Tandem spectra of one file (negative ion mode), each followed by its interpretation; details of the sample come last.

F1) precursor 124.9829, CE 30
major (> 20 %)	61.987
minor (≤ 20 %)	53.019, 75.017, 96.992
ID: Reads as inorganic or metal-containing ion. This scan alone may not settle the call. It comes off at 3.3 min.

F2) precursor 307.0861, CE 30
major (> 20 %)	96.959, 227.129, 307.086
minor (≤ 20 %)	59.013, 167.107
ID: Mass differences fit SO3 to 227.129. Fragments with one fitting formula: 59.013 C2H3O2-. No confident formula. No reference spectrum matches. It comes off at 3.5 min.

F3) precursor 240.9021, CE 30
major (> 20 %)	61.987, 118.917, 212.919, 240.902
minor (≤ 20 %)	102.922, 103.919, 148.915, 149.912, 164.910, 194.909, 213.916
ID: Reads as inorganic or metal-containing ion. It comes off at 3.4 min.

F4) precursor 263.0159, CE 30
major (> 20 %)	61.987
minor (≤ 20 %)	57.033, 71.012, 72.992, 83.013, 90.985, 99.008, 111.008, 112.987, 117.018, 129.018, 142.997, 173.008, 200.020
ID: Ion formula probably C7H7N2O9-. It comes off at 3.5 min.

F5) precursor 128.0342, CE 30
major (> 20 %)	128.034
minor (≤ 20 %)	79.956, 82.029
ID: Mass differences fit CH2O2 to 82.029. Ion formula C5H6NO3-; adduct and structure open. This scan alone may not settle the call. It comes off at 3.5 min.

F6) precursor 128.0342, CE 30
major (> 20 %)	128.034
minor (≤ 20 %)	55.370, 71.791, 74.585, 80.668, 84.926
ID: Ion formula C5H6NO3-; adduct and structure open. This scan alone may not settle the call. It comes off at 3.3 min.

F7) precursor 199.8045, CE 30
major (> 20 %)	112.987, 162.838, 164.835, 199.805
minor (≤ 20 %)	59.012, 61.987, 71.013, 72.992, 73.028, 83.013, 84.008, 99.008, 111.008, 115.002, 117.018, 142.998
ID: Reads as inorganic or metal-containing ion. It comes off at 3.5 min.

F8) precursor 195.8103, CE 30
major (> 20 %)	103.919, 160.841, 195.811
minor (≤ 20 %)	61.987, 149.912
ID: Reads as inorganic or metal-containing ion. This scan alone may not settle the call. It comes off at 3.5 min.

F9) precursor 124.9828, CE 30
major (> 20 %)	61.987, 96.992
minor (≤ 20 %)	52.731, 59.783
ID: Reads as inorganic or metal-containing ion. This scan alone may not settle the call. It comes off at 3.3 min.

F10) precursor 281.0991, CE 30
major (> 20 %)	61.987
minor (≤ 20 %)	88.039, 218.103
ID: Ion formula C9H17N2O8-; adduct and structure open. It comes off at 3.4 min.

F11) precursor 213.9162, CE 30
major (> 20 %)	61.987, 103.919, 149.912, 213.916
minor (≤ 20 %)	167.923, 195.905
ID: Reads as inorganic or metal-containing ion. It comes off at 3.3 min.

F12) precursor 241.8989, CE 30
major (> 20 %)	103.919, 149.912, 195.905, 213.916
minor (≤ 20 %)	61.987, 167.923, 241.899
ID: Reads as inorganic or metal-containing ion. It comes off at 3.4 min.

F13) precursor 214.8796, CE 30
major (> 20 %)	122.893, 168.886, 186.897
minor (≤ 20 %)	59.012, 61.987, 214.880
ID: Reads as inorganic or metal-containing ion. It comes off at 3.5 min.

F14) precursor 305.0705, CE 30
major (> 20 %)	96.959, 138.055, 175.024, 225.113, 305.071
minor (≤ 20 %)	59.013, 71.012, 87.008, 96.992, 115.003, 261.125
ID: Mass differences fit SO3 to 225.113. Fragments with one fitting formula: 115.003 C4H3O4-, 59.013 C2H3O2-. No confident formula. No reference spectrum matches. It comes off at 3.5 min.

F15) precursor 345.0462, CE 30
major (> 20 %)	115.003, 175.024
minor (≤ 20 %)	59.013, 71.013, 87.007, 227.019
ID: Fragments with one fitting formula: 115.003 C4H3O4-, 87.007 C3H3O3-. Tentative formulas, best first: C13H13O11- (95% of fragment height). The first would be C13H14O11 as [M-H]-. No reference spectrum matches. It comes off at 3.4 min.

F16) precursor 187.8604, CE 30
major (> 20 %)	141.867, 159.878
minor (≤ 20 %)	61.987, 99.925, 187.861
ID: Reads as inorganic or metal-containing ion. It comes off at 3.5 min.

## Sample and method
Species: Arabidopsis thaliana
Acquired on: Thermo Q Exactive HF hybrid Orbitrap
Method: HILIC amide, negative mode
Material: plant tissue
Study: Arabidopsis Nit1 knockout metabolomics
Accession: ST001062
